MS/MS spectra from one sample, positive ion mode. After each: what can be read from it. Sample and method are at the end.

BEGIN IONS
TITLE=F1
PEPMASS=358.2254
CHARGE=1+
358.2260 100 C24H28N3+ (precursor)
342.1931 10 C23H24N3+
343.2012 5 C23H25N3+•
237.1368 1 C16H17N2+
233.0415 1
116.0781 1
301.1690 1
252.1525 1
END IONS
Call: [M]+ of C24H28N3; a weak lead is CNc1ccc(C(=C2C=CC(=[N+](C)C)C=C2)c2ccc(N(C)C)cc2)cc1 or something close to it. Class: Benzene and substituted derivatives. Elutes at 59 s. Energy setting: 26.
Candidates for C24H28N3 [M]+, with the chance of each: CNc1ccc(C(=C2C=CC(=[N+](C)C)C=C2)c2ccc(N(C)C)cc2)cc1: 35%; none of these: 65%

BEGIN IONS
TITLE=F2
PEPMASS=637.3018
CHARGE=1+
337.0223 100 C18H10O5P+
147.1149 51 C11H15+
393.0832 30 C15H23O8P2+
163.0146 25 C5H8O4P+
141.0688 13 C11H9+
239.0449 11 C11H12O4P+
469.1138 10 C21H27O8P2+
525.1765 9 C25H35O8P2+
227.0475 9
413.0517 7 C17H19O8P2+
165.0289 6 C5H10O4P+
161.1281 6
581.2380 5 C29H43O8P2+
151.0144 5 C4H8O4P+
117.0671 5
133.0986 5
159.0794 4 C11H11O+
175.0163 4
123.1137 4
260.9894 3
181.0261 3
203.0262 3
155.0804 3
204.1059 2
107.0784 2
105.0487 2
295.1076 2
104.0615 2
365.1744 2
337.1880 2
END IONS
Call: Best ion formula, uncertain: C33H51O8P2+. Elutes at 60 s. Energy setting: 49.
Candidates for C33H50O8P2 [M+H]+, with the chance of each: CC(C)(C)c1ccc(OP2(=O)OCC3(CO2)COP(=O)(Oc2ccc(C(C)(C)C)cc2C(C)(C)C)OC3)c(C(C)(C)C)c1: 15%; CC(C)(C)c1cccc(C(C)(C)C)c1OP1(=O)OCC2(CO1)COP(=O)(Oc1c(C(C)(C)C)cccc1C(C)(C)C)OC2 (in silico): 7%; none of these: 78%

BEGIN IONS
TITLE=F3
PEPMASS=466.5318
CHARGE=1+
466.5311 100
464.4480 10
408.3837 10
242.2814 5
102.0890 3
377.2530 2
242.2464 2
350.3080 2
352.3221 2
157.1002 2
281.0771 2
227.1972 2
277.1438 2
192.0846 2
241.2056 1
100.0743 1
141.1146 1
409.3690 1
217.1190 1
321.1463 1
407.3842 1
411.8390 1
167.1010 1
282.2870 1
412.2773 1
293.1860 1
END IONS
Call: Best ion formula, uncertain: C32H68N+. This scan alone may not settle the call. Elutes at 60 s. Energy setting: 35.

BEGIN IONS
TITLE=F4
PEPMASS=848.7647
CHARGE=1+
121.0992 100 C9H13+
109.0995 71 C8H13+
161.1290 44
107.0855 40 C8H11+
135.1147 40 C10H15+
147.1143 33
155.1104 25
119.0875 23
123.1177 22
110.1024 20
137.1302 19
111.1150 18 C8H15+
177.1660 17
163.1449 14
133.1023 12
107.0580 11
846.7029 9
203.1765 7
202.1068 7
237.2128 6
227.2023 6
225.0423 4
125.0979 4
154.1403 4
731.2802 4
339.2997 3
179.1462 3
122.0936 2
END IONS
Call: Best ion formula, uncertain: C53H102NO6+. Elutes at 60 s. Energy setting: 65.

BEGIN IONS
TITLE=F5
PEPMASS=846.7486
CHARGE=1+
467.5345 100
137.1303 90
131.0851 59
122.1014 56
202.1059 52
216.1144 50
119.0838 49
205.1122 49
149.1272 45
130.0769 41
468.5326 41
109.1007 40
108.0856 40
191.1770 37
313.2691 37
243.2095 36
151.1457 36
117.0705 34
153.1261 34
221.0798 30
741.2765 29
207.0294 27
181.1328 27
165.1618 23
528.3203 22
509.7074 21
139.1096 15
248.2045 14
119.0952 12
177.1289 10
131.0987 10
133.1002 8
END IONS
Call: Best ion formula, uncertain: C53H100NO6+. This scan alone may not settle the call. Elutes at 60 s. Energy setting: 65.

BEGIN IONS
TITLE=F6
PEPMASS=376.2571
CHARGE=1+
376.2574 100 C21H34N3O3+ (precursor)
302.1849 41 C19H26O3+•
292.2006 25 C18H28O3+•
209.1276 22 C11H17N2O2+
293.1876 19
275.1739 10 C16H23N2O2+
218.1278 7 C12H16N3O+
303.1873 5
208.1425 4 C11H18N3O+
219.1113 3 C12H15N2O2+
210.1106 3 C11H16NO3+
126.0547 3 C6H8NO2+
358.2462 2 C21H32N3O2+
125.0703 2 C6H9N2O+
210.1286 2
276.1766 2
274.1897 1
302.2485 1
191.1175 1
294.1862 1
343.2212 1
302.2770 1
END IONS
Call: [M+H]+ of C21H33N3O3; a weak lead is CC(C)(C)C(=O)Nc1cc(NC(=O)C(C)(C)C)cc(NC(=O)C(C)(C)C)c1 or something close to it. Class: Benzene and substituted derivatives. Elutes at 62 s. Energy setting: 28.
Candidates for C21H33N3O3 [M+H]+, with the chance of each: CC(C)(C)C(=O)Nc1cc(NC(=O)C(C)(C)C)cc(NC(=O)C(C)(C)C)c1: 41%; none of these: 59%

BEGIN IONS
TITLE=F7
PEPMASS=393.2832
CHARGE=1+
376.2573 100 C21H34N3O3+
377.2607 27
302.1843 16 C19H26O3+•
292.1990 8 C16H26N3O2+
293.1850 6
303.1870 4
275.1711 3
209.1269 3
218.1274 2
294.1875 2
END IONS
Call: [M+NH4]+ of C21H33N3O3; a weak lead is CC(C)(C)C(=O)Nc1cc(NC(=O)C(C)(C)C)cc(NC(=O)C(C)(C)C)c1 or something close to it. Class: Benzene and substituted derivatives. Elutes at 62 s. Energy setting: 29.
Candidates for C21H33N3O3 [M+NH4]+, with the chance of each: CC(C)(C)C(=O)Nc1cc(NC(=O)C(C)(C)C)cc(NC(=O)C(C)(C)C)c1: 39%; N-[3,5-bis(2-methylbutanoylamino)phenyl]-2-methylbutanamide, CCC(C)C(=O)Nc1cc(NC(=O)C(C)CC)cc(NC(=O)C(C)CC)c1: 5%; none of these: 56%

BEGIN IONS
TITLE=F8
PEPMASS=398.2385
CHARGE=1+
398.2387 100 C21H33N3NaO3+ (precursor)
149.0218 1 C8H5O3+
119.0855 1 C9H11+
379.2672 1
105.0661 1
313.1753 1 C18H26NaO3+
379.2910 1
133.0942 1
END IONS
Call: Tentatively CC(C)(C)C(=O)Nc1cc(NC(=O)C(C)(C)C)cc(NC(=O)C(C)(C)C)c1 (C21H33N3O3, [M+Na]+). Class: Benzene and substituted derivatives. Another ion of the same compound would help confirm this. Elutes at 62 s. Energy setting: 29.4.

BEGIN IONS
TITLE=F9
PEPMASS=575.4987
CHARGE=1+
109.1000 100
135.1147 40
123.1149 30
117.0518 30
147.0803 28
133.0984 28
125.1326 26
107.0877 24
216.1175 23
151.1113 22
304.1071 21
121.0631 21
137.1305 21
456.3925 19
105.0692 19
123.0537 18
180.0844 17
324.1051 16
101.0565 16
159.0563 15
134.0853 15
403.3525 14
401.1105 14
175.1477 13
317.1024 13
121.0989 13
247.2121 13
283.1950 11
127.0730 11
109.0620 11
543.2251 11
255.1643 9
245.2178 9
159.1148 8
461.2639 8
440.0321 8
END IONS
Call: Fragments with one fitting formula: 109.1000 C8H13+, 105.0692 C8H9+. Formula: undetermined. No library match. Elutes at 62 s. Energy setting: 44.

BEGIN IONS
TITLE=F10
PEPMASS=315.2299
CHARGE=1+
109.0634 100 C7H9O+
315.2284 15 C21H31O2+ (precursor)
102.0894 13
123.0802 9 C8H11O+
297.2193 7 C21H29O+
216.1208 5
173.1300 5
123.1141 4
110.0672 4
175.1468 4
159.1145 3
239.1752 3
255.2081 3
147.1139 3
215.1781 3
157.0986 3
253.1902 3
109.1010 3
223.1441 2
279.2071 2
151.1109 2
149.1284 2
213.1603 2
161.1310 2
177.1263 2
133.0985 2
273.2162 2
139.1132 2
199.1462 2
119.0839 2
187.1452 2
107.0877 2
END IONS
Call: Tentatively progesterone, CC(=O)C1CCC2C3CCC4=CC(=O)CCC4(C)C3CCC12C (C21H30O2, [M+H]+). Class: Steroids and steroid derivatives. Elutes at 63 s. Energy setting: 23.
Candidates for C21H30O2 [M+H]+, with the chance of each: progesterone, CC(=O)C1CCC2C3CCC4=CC(=O)CCC4(C)C3CCC12C: 57%; C=C1CCC(O)CC1=CC=C1CCCC2(C)C(C(C)=O)CCC12: 8%; CC(=O)C1CCC2C1CCC1(C)C2CCC2=CC(=O)CCC21C: 7%; CC(C)C12CCC3C(CCC4=CC(=O)CCC43C)C1CCC2=O: 4%; none of these: 24%

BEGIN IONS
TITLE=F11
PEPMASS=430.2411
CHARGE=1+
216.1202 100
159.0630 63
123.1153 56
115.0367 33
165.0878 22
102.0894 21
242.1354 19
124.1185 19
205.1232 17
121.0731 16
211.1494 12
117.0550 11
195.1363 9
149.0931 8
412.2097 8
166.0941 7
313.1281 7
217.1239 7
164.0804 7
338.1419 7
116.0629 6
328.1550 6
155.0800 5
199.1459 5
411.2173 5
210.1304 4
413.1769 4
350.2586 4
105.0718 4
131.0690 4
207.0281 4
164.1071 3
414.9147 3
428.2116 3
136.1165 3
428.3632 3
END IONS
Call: Composition C21H36NO8+; not identified further. This scan alone may not settle the call. Elutes at 63 s. Energy setting: 32.

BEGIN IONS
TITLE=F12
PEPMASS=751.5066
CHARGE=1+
376.2555 100 C21H34N3O3+
302.1836 22 C17H24N3O2+
293.1829 12 C16H25N2O3+
219.1095 5
358.2466 4 C21H32N3O2+
128.0602 4
274.1892 3
218.1259 3
343.2237 3
376.2132 3
292.2029 3
432.3079 3
END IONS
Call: Best ion formula, uncertain: C42H67N6O6+. Class: Benzene and substituted derivatives. Elutes at 65 s. Energy setting: 58.

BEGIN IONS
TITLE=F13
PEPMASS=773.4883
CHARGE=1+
398.2373 100
377.2592 8
376.2565 8 C21H34N3O3+
306.0862 4
303.1843 4
123.1158 3
379.2611 3
320.0799 2
END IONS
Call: Best ion formula, uncertain: C42H66N6NaO6+. Another ion of the same compound would help confirm this. Elutes at 65 s. Energy setting: 59.

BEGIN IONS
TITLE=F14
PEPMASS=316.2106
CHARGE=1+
102.0901 100 C5H12NO+
123.1159 22 C9H15+
109.0628 22
216.1223 11
316.2096 9 C16H30NO5+ (precursor)
128.1047 5
115.0374 5 C5H7O3+
103.0916 4
184.1676 3
159.0650 3
123.0777 2
106.0855 2
END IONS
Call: Likely formula C16H29NO5 ([M+H]+, ion C16H30NO5+). Elutes at 67 s. Energy setting: 23.
Candidates for C16H29NO5 [M+H]+, with the chance of each: COC(=O)CCC(=O)OCCN1C(C)(C)CC(O)CC1(C)C: 6%; CC1(C)CC(OC(=O)CCCC(=O)O)CC(C)(C)N1CCO (in silico): 3%; COC(=O)CCC(=O)OC1CC(C)(C)N(CCO)C(C)(C)C1 (in silico): 3%; none of these: 88%

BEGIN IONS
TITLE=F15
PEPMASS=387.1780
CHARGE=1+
105.0690 100 C8H9+
106.0721 8
138.0538 6
175.0145 5
139.0568 2
117.0535 2
END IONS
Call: [M+H]+ of C22H26O6; a weak lead is Cc1ccc(C2OC3COC(c4ccc(C)cc4)OC3C(C(O)CO)O2)cc1 or something close to it. Elutes at 67 s. Energy setting: 29.
Candidates for C22H26O6 [M+H]+, with the chance of each: Cc1ccc(C2OC3COC(c4ccc(C)cc4)OC3C(C(O)CO)O2)cc1: 34%; Cc1ccc(C2OCC(C(O)C(O)C3COC(c4ccc(C)cc4)O3)O2)cc1: 4%; none of these: 62%

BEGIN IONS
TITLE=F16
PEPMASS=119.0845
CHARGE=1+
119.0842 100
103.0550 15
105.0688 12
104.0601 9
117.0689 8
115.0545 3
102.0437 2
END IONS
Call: Composition C9H11+; not identified further. This scan alone may not settle the call. Elutes at 67 s. Energy setting: 7.

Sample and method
Species: Homo sapiens
Instrument: Agilent 6550 QTOF
This injection: material: follicular fluid; method: HILIC positive mode; sample source: Follicular fluid; fertility status: Control
Dataset: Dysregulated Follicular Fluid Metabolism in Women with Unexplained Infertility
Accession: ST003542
